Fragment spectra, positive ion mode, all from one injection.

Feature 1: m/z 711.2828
(155.0696 375) C8H11O3+
(173.0827 428)
(177.0540 643) C10H9O3+
(199.0958 486) C10H15O4+
(341.1212 434)
(367.1424 649)
(513.1943 695)
(539.2144 736) C26H35O12+ (loss of C6H13NaO4)
(540.2141 346) C24H37NaO12+•
(711.2816 10000) C32H48NaO16+ precursor
Result: Best ion formula, uncertain: C32H48NaO16+. Estimated probability 0.57. tR 310 s.

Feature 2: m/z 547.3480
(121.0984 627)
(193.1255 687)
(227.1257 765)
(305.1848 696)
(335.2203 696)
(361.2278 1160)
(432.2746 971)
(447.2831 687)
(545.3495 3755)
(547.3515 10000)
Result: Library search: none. No formula scored well. tR 325 s.

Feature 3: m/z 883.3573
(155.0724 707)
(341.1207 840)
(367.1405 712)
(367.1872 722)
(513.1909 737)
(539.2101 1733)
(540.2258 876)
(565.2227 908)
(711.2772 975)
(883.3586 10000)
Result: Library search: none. No formula scored well. tR 327 s.

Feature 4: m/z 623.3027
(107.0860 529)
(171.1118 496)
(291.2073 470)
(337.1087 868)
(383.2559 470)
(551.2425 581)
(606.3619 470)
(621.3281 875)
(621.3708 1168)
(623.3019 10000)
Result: Best ion formula, uncertain: C30H48NaO12+. Another ion of the same compound would help confirm this. tR 340 s.

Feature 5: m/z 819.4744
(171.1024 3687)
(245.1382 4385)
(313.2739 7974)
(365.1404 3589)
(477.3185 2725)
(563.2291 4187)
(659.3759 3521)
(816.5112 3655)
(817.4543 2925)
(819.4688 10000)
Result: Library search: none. No formula scored well. Small ions: 171.1024 C9H15O3+. tR 357 s.

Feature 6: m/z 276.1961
(106.0654 2170) C7H8N+ (loss of C10H18O2)
(120.0451 1323) C7H6NO+ (loss of C10H20O)
(131.0716 1903)
(148.0387 2340) C8H6NO2+ (loss of C9H20)
(149.1195 2026) C10H15N+•
(181.1102 3889) C10H15NO2+•
(188.1441 2817) C13H18N+ (loss of C4H8O2)
(192.1032 1329)
(202.1598 1272) C14H20N+ (loss of C3H6O2)
(276.1952 10000) C17H26NO2+ precursor
Result: Likely formula C17H25NO2 ([M+H]+, ion C17H26NO2+). Estimated probability 0.77. tR 369 s.

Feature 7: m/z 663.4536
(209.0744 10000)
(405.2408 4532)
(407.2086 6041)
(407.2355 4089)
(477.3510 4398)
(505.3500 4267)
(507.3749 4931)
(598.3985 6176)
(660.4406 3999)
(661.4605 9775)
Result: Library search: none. No formula scored well. tR 463 s.

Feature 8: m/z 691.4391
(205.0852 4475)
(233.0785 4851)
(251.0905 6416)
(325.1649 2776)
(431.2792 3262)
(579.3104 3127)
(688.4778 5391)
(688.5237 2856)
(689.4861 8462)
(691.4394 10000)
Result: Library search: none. No formula scored well. tR 488 s.

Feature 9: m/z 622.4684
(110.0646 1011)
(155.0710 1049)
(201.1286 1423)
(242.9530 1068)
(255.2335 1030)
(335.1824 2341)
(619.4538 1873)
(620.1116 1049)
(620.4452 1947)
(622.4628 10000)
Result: Best ion formula, uncertain: C36H64NO7+. tR 495 s.

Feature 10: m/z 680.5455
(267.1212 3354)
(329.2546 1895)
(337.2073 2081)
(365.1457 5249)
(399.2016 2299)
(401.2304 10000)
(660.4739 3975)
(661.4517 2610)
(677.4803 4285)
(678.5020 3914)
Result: Best ion formula, uncertain: C40H74NO7+. Much of the strong signal is not assigned to this ion. tR 527 s.

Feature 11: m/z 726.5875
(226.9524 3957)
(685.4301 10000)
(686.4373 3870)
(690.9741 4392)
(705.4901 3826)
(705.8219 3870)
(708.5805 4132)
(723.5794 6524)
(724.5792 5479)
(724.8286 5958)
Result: Best ion formula, uncertain: C42H80NO8+. Much of the strong signal is not assigned to this ion. tR 538 s.

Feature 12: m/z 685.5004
(290.1723 934)
(352.2283 919)
(371.2255 873)
(401.2315 10000) C22H34NaO5+
(402.2314 4758)
(402.2747 1400)
(403.2531 1039)
(429.2559 1009)
(431.2794 1521)
(685.4970 5420) C40H70NaO7+ precursor
Result: Best ion formula, uncertain: C40H70NaO7+. Estimated probability 0.54. tR 545 s.

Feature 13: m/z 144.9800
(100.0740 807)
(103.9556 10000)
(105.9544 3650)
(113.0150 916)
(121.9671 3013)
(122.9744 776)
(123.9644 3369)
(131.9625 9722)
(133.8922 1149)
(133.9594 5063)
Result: Likely inorganic or metal-containing ion. Estimated probability 0.80. tR 572 s.

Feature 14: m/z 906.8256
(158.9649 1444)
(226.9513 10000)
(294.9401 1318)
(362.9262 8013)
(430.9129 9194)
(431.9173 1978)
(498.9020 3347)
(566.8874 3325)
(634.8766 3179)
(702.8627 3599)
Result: Probably not a sample metabolite as such: salt cluster ion, C13H13O26Na14+. Estimated probability 0.64. tR 576 s.

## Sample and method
Species named by the depositors: Homo sapiens
Acquired on: maXis
Preparation in this study: Swabs of laptop surface extracted and analysed by LC-MS/MS on a Bruker maXis instrument.
Study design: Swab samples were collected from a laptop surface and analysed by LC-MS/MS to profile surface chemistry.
Material: laptop surface swab
Setting: laptop surface
Project: laptop v3
Repository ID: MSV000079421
